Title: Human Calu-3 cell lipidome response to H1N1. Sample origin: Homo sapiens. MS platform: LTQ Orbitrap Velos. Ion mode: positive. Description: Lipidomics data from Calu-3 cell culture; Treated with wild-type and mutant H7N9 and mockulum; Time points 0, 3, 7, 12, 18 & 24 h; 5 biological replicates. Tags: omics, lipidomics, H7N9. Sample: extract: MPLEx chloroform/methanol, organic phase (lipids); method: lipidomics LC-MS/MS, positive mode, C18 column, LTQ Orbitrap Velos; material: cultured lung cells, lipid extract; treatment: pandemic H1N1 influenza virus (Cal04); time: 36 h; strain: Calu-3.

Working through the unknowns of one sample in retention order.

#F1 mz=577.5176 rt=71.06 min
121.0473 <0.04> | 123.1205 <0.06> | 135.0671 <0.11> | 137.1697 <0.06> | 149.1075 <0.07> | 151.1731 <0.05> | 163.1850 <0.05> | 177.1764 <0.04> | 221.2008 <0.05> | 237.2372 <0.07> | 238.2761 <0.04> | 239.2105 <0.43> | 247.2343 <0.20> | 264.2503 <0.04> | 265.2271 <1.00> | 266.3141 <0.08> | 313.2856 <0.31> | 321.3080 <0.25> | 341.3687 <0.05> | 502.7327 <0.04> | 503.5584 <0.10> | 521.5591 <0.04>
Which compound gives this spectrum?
The ion is C37H69O4+. A better scan would help confirm this.

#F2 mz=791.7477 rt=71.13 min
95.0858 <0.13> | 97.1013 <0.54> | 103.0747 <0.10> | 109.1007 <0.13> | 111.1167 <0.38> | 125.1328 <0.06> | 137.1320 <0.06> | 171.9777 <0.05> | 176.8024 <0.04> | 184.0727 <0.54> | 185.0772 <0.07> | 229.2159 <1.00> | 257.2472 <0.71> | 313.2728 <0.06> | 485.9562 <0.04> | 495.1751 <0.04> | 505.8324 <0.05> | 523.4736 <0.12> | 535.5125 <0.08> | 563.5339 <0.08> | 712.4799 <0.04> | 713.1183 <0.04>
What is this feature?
By mass alone: 137.1320 C10H17+, 125.1328 C9H17+, 111.1167 C8H15+, 109.1007 C8H13+, 97.1013 C7H13+, 95.0858 C7H11+.

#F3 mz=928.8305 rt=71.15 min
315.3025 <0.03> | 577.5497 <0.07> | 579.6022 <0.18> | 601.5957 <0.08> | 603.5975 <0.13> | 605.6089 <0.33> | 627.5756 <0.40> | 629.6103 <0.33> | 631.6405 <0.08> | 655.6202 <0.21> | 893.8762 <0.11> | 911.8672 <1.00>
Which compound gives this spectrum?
Tentative composition C59H110NO6+.

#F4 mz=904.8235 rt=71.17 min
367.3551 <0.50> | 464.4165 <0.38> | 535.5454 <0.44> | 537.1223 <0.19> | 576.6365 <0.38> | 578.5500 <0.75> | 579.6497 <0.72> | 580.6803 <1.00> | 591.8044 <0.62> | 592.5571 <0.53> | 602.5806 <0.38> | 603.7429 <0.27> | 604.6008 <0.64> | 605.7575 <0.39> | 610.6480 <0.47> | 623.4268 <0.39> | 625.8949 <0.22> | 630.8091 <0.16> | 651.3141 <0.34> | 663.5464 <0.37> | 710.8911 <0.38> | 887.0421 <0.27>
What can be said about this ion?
Tentative composition C57H108NO6+. What was isolated is the M+2 isotope of that ion.

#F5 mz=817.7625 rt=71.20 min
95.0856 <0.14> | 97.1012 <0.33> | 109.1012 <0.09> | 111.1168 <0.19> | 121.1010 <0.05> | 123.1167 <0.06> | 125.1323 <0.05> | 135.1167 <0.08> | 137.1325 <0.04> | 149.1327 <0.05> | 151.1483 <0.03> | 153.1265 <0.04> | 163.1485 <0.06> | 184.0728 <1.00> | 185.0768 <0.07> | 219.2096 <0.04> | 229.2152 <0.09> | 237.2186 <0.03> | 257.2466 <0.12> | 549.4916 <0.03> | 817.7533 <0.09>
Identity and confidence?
By mass alone: 163.1485 C12H19+, 149.1327 C11H17+, 135.1167 C10H15+, 125.1323 C9H17+, 123.1167 C9H15+, 121.1010 C9H13+, 111.1168 C8H15+, 109.1012 C8H13+, 97.1012 C7H13+, 95.0856 C7H11+.

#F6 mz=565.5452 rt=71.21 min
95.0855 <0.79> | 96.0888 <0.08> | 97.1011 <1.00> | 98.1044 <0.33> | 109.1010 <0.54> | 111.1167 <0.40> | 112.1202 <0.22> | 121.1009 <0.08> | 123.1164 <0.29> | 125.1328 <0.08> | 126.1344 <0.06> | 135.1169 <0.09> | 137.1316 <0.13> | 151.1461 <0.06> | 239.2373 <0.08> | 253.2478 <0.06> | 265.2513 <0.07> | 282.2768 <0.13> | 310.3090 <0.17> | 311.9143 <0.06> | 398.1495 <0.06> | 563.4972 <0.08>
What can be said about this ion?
By mass alone: 137.1316 C10H17+, 135.1169 C10H15+, 125.1328 C9H17+, 123.1164 C9H15+, 121.1009 C9H13+, 111.1167 C8H15+, 109.1010 C8H13+, 97.1011 C7H13+, 95.0855 C7H11+. Formula candidates: C39H69N2+ (score 0.28, explains 58%).

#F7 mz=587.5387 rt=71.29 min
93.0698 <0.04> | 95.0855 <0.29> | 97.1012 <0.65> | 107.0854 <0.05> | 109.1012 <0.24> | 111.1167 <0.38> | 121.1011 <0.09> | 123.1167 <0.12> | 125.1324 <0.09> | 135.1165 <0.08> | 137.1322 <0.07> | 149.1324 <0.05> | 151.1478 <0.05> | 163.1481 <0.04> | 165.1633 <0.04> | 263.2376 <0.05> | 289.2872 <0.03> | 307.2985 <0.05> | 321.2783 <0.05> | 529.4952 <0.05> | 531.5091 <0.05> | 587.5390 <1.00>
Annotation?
Formula candidates: C39H71O3+ (score 0.81, explains 96%). Top candidate: [M+H]+ of C39H70O3. Assuming C39H71O3+: main product ions: 529.4952 C36H65O2+, 321.2783 C21H37O2+, 307.2985 C21H39O+, 289.2872 C21H37+, 263.2376 C18H31O+, 165.1633 C12H21+, 163.1481 C12H19+, 151.1478 C11H19+, 149.1324 C11H17+, 137.1322 C10H17+, 135.1165 C10H15+, 125.1324 C9H17+, 123.1167 C9H15+, 121.1011 C9H13+, 111.1167 C8H15+, 109.1012 C8H13+, 107.0854 C8H11+, 97.1012 C7H13+, 95.0855 C7H11+, 93.0698 C7H9+.

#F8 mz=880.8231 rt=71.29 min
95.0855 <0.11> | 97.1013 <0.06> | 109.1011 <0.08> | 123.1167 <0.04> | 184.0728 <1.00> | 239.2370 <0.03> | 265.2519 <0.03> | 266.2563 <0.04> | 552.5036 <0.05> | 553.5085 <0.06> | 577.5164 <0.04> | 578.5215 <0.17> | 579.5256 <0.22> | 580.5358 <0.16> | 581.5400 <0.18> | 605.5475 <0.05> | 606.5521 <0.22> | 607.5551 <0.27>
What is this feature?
By mass alone: 109.1011 C8H13+, 97.1013 C7H13+, 95.0855 C7H11+.

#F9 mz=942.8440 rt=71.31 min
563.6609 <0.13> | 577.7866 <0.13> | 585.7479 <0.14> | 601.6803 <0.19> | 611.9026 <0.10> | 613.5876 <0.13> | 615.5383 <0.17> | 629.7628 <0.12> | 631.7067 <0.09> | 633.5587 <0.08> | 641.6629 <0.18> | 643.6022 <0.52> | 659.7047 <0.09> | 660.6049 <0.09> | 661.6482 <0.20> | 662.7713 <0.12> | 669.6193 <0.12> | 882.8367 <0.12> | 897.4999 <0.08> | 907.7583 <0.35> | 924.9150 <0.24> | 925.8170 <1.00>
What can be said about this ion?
Tentative composition C60H112NO6+.

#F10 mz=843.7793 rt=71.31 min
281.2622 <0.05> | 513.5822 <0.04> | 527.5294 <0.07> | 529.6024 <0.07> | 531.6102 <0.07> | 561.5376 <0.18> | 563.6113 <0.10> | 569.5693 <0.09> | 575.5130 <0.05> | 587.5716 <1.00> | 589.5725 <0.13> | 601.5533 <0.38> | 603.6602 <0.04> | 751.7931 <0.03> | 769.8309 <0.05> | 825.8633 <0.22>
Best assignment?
Tentative composition C55H103O5+. A better scan would help confirm this.

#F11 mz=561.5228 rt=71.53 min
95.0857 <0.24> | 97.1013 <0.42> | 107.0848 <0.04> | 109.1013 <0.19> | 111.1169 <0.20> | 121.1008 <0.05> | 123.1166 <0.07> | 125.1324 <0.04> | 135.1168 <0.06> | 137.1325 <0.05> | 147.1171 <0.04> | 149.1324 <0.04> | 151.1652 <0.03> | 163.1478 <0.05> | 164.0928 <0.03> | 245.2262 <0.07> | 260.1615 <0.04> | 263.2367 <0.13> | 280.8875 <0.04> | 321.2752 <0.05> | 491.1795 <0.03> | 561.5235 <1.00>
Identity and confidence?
Formula candidates: C37H69O3+ (score 0.71, explains 83%). Assuming C37H69O3+: fragment formulas: 263.2367 C18H31O+, 245.2262 C18H29+, 163.1478 C12H19+, 149.1324 C11H17+, 147.1171 C11H15+, 137.1325 C10H17+, 135.1168 C10H15+, 125.1324 C9H17+, 123.1166 C9H15+, 121.1008 C9H13+, 111.1169 C8H15+, 109.1013 C8H13+, 107.0848 C8H11+, 97.1013 C7H13+, 95.0857 C7H11+.

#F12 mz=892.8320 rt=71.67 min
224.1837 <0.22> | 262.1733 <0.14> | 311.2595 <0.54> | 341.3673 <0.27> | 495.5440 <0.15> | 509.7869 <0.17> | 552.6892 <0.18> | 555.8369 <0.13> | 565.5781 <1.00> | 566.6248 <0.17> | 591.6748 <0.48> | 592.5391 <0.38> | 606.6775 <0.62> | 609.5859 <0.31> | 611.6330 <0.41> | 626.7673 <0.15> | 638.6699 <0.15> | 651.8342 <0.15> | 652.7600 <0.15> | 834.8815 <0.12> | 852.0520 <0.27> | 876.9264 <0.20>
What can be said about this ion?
Tentative composition C56H110NO6+.

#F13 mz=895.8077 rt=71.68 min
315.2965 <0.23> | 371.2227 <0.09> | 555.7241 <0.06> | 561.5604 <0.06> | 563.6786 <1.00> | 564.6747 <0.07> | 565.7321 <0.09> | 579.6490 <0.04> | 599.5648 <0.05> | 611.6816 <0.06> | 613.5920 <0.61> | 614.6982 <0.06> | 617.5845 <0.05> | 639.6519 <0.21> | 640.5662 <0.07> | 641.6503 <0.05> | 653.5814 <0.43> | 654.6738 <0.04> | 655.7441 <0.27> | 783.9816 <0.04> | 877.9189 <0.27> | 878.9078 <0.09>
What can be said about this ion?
Tentative composition C54H107N2O7+. Another ion of the same compound would help confirm this.

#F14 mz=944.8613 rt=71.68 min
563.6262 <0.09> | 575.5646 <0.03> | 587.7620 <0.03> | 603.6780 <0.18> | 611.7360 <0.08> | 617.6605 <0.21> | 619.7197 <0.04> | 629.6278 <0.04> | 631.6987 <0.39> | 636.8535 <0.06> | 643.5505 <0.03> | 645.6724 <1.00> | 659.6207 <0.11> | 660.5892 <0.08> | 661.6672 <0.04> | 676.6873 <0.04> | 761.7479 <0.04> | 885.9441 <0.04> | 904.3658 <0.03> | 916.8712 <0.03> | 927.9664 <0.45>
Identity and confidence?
Tentative composition C60H114NO6+.

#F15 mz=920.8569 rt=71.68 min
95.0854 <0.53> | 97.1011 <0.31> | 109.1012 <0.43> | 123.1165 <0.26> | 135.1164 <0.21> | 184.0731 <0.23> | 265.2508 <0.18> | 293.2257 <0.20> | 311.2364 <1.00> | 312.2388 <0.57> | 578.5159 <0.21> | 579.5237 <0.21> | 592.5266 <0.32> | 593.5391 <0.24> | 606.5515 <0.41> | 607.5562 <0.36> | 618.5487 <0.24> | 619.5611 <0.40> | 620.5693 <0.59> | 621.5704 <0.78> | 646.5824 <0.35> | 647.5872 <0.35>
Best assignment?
Tentative composition C58H112NO6+. Likely class: Glycerolipids. What was isolated is the M+2 isotope of that ion.

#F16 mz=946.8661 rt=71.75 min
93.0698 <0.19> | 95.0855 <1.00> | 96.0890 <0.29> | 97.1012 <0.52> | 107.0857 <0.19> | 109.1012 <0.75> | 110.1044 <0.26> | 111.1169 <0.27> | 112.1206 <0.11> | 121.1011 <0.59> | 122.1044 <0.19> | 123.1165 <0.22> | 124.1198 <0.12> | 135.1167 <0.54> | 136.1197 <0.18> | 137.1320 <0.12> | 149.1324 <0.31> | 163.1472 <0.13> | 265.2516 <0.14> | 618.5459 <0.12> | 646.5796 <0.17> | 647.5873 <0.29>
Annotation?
Tentative composition C60H114NO6+. What was isolated is the M+2 isotope of that ion.

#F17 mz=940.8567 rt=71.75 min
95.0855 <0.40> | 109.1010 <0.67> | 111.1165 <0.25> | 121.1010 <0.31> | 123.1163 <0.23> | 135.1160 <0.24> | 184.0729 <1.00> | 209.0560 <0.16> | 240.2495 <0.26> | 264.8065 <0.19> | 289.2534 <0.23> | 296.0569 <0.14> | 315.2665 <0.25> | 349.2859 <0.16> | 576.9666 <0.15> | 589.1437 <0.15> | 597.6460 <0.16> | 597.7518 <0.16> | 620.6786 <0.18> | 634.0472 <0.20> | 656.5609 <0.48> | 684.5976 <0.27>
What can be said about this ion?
By mass alone: 135.1160 C10H15+, 123.1163 C9H15+, 121.1010 C9H13+, 111.1165 C8H15+, 109.1010 C8H13+, 95.0855 C7H11+.

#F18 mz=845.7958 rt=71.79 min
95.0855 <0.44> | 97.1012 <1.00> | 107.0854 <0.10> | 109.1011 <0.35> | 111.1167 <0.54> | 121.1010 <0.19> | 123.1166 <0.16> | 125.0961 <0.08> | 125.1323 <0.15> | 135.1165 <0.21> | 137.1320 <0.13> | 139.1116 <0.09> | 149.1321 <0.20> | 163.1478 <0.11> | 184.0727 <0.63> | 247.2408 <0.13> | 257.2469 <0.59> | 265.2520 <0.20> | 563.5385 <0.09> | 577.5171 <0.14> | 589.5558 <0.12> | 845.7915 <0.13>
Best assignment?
By mass alone: 163.1478 C12H19+, 149.1321 C11H17+, 137.1320 C10H17+, 135.1165 C10H15+, 125.1323 C9H17+, 125.0961 C8H13O+, 123.1166 C9H15+, 121.1010 C9H13+, 111.1167 C8H15+, 109.1011 C8H13+, 107.0854 C8H11+, 97.1012 C7H13+, 95.0855 C7H11+.

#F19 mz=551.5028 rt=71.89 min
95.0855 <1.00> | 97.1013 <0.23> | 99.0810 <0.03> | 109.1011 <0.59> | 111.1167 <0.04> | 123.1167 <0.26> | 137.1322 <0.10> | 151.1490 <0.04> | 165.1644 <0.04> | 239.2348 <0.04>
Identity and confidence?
The ion is C35H67O4+. Likely class: Glycerolipids.
Peak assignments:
- 95.0855: C7H11+
- 97.1013: C7H13+
- 109.1011: C8H13+
- 111.1167: C8H15+
- 123.1167: C9H15+
- 137.1322: C10H17+
- 151.1490: C11H19+

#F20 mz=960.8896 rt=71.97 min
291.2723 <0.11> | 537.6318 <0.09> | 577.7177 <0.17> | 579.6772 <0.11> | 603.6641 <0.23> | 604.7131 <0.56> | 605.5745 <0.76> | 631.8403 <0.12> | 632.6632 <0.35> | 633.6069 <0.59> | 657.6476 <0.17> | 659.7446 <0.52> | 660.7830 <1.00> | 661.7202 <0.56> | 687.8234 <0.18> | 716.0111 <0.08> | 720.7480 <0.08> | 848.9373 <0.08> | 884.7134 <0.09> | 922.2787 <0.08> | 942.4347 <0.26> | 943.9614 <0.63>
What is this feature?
Tentative composition C61H116NO6+. What was isolated is the M+2 isotope of that ion.

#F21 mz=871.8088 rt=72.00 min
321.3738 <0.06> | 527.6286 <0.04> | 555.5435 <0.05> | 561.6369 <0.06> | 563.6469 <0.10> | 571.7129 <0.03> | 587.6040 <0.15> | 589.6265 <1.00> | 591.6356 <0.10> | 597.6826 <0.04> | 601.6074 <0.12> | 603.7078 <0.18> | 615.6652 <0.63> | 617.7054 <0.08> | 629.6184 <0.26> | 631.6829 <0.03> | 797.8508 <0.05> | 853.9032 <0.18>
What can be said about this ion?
Tentative composition C57H107O5+. A better scan would help confirm this.

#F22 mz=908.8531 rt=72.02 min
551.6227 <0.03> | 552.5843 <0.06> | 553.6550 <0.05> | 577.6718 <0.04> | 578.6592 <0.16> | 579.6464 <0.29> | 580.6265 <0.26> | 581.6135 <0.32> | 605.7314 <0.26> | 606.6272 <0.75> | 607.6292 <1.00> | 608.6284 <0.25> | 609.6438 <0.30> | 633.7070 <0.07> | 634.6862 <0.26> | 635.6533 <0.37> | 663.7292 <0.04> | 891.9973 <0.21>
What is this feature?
Tentative composition C57H112NO6+. What was isolated is the M+2 isotope of that ion.
